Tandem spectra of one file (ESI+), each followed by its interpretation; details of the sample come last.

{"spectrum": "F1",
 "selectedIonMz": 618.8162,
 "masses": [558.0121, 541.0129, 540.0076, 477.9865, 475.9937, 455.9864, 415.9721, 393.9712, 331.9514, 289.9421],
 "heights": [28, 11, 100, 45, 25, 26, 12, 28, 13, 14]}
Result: Likely inorganic or metal-containing ion. RT = 286 s

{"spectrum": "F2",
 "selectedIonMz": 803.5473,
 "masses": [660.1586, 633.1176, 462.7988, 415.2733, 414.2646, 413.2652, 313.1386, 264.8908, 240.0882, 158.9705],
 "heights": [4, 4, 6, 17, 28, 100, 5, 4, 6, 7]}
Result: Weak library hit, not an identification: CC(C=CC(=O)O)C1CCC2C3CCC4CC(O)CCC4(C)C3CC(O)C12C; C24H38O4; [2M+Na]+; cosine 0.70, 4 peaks. RT = 328 s

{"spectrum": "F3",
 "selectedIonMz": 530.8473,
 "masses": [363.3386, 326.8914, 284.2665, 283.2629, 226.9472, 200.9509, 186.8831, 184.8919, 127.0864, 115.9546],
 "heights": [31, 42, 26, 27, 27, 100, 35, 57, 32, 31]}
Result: Likely inorganic or metal-containing ion. RT = 407 s

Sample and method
Source given for the study: multiple bacteria species
Acquired on: maXis
Medium: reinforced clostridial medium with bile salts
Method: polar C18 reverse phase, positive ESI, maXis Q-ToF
Extract: methanol
Material: bacterial culture
Time: 72 h anaerobic incubation
Strain: Collinsella sp. 4_8_47FAA
Data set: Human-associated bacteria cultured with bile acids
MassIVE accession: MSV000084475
